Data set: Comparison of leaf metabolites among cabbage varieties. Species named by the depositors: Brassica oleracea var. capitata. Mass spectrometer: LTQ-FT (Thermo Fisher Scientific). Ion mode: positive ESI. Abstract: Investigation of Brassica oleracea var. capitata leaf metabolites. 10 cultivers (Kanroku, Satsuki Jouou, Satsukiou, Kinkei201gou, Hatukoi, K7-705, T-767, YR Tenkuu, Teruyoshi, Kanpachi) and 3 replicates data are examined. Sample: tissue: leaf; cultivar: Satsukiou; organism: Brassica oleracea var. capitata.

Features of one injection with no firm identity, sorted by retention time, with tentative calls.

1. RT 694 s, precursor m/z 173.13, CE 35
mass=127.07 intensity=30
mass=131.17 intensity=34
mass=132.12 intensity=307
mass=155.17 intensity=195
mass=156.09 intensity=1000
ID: The ion is C8H17N2O2+. A better scan would help confirm this.

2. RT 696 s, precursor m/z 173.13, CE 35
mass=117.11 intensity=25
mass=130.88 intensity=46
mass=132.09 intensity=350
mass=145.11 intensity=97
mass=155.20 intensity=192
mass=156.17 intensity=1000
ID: Ion formula probably C8H17N2O2+. A better scan would help confirm this.

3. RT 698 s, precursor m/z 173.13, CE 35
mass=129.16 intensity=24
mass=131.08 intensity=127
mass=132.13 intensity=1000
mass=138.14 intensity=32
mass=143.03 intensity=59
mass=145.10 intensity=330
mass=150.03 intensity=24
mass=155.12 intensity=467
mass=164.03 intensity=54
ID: Ion formula probably C8H17N2O2+. A better scan would help confirm this. Confidence 0.85.

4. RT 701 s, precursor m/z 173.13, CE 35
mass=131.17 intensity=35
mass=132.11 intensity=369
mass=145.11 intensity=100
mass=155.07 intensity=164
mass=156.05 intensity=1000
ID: Ion formula probably C8H17N2O2+. A better scan would help confirm this.

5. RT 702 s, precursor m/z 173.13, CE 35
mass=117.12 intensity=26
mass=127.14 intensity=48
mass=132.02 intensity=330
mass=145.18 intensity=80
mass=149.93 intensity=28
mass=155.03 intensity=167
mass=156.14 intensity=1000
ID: Ion formula probably C8H17N2O2+. A better scan would help confirm this.

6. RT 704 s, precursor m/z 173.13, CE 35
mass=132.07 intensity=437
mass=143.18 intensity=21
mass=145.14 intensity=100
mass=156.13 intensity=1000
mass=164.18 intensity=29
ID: Ion formula probably C8H17N2O2+. A better scan would help confirm this.

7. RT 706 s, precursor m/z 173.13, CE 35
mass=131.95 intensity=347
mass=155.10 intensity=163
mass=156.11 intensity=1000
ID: Ion formula probably C8H17N2O2+. A better scan would help confirm this.

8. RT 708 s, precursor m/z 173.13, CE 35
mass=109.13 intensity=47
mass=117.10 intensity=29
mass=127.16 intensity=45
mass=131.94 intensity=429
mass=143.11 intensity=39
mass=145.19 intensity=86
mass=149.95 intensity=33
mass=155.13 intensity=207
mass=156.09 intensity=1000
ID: Ion formula probably C8H17N2O2+. A better scan would help confirm this.

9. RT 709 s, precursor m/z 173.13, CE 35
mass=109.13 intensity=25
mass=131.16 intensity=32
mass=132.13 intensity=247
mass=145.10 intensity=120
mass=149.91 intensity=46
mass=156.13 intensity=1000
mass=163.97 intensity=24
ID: Ion formula probably C8H17N2O2+. A better scan would help confirm this.

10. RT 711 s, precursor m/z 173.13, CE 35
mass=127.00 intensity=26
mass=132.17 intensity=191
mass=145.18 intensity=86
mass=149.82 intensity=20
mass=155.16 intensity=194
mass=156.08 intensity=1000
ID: Ion formula probably C8H17N2O2+. A better scan would help confirm this.

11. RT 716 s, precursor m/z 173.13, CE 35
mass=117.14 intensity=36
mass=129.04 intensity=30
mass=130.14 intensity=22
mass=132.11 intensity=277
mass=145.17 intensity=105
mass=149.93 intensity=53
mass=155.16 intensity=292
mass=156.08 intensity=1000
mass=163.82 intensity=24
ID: The ion is C8H17N2O2+. A better scan would help confirm this.

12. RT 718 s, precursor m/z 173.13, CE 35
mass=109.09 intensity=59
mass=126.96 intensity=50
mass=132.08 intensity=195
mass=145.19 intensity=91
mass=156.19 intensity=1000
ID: The ion is C8H17N2O2+. A better scan would help confirm this.

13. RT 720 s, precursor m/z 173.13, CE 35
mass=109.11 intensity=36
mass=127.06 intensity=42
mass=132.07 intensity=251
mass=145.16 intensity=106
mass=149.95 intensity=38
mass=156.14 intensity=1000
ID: The ion is C8H17N2O2+. A better scan would help confirm this.

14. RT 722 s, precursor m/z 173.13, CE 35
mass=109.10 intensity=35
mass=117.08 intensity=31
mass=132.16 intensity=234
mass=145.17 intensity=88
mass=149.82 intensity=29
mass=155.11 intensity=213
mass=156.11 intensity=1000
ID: Ion formula probably C8H17N2O2+. Another ion of the same compound would help confirm this.

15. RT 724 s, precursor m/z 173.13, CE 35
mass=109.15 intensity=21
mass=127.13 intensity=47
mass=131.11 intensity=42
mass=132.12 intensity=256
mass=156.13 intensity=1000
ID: Ion formula probably C8H17N2O2+. Another ion of the same compound would help confirm this.

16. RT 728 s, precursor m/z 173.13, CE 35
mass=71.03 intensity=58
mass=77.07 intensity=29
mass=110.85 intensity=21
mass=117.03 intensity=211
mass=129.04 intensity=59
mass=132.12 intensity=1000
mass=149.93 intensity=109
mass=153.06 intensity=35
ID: Ion formula probably C8H17N2O2+. Another ion of the same compound would help confirm this. Confidence 0.53.

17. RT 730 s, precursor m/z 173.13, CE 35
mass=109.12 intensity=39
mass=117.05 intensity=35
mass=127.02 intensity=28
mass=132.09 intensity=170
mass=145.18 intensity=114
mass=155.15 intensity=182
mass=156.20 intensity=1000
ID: Ion formula probably C8H17N2O2+. Another ion of the same compound would help confirm this.

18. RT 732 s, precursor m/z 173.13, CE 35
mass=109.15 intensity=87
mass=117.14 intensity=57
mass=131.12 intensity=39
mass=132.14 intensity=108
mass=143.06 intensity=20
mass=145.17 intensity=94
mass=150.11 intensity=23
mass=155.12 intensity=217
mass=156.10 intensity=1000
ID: The ion is C8H17N2O2+. A better scan would help confirm this.

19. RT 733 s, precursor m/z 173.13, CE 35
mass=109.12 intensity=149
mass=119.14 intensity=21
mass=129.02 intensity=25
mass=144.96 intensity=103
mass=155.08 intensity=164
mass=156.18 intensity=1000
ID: Ion formula probably C8H17N2O2+. A better scan would help confirm this.

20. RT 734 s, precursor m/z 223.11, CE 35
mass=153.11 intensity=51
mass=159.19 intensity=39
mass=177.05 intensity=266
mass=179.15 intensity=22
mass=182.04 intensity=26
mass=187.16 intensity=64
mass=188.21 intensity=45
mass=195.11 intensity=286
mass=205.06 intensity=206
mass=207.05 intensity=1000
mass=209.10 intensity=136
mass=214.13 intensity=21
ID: Ion formula probably C11H15N2O3+. Another ion of the same compound would help confirm this.

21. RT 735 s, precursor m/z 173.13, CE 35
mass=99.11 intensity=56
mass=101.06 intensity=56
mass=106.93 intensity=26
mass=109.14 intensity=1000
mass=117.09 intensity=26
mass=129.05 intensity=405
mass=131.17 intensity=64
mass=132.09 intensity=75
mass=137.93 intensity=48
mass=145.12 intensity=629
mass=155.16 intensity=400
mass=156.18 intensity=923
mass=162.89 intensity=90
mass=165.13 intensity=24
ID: Ion formula probably C8H17N2O2+. A better scan would help confirm this.

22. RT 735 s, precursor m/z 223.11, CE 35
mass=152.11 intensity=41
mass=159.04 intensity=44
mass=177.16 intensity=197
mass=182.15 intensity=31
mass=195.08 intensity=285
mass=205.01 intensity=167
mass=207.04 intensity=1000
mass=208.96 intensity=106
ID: Ion formula probably C11H15N2O3+. Another ion of the same compound would help confirm this.

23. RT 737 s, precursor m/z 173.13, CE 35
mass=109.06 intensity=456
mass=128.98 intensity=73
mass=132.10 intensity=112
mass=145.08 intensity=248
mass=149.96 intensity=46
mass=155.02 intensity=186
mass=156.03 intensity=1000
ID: Ion formula probably C8H17N2O2+. A better scan would help confirm this.

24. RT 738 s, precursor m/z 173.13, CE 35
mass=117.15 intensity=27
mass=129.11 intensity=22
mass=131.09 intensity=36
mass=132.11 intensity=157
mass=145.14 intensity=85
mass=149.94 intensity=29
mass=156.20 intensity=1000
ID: Ion formula probably C8H17N2O2+. A better scan would help confirm this.

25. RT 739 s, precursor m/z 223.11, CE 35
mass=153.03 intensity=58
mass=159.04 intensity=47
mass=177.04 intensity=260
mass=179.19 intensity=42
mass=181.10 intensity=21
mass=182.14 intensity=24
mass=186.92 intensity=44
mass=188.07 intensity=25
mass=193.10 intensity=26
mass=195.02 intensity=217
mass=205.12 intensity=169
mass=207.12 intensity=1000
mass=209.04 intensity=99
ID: Ion formula probably C11H15N2O3+. Another ion of the same compound would help confirm this.

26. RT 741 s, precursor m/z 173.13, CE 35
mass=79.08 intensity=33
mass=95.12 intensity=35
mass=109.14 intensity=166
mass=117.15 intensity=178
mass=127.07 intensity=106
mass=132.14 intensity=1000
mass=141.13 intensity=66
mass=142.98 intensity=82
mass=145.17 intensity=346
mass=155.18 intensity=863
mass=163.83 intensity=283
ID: The ion is C8H17N2O2+. A better scan would help confirm this.

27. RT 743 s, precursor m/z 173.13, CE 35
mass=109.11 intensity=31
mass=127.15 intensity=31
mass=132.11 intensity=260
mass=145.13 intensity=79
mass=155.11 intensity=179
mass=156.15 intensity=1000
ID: Ion formula probably C8H17N2O2+. A better scan would help confirm this.

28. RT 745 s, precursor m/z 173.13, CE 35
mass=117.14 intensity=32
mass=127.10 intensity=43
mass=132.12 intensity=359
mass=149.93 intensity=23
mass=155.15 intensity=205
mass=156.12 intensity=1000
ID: Ion formula probably C8H17N2O2+. A better scan would help confirm this.

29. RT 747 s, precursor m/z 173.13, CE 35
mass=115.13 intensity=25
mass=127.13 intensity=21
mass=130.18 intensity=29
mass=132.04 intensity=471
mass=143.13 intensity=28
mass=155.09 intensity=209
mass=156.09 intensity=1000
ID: Ion formula probably C8H17N2O2+. A better scan would help confirm this.
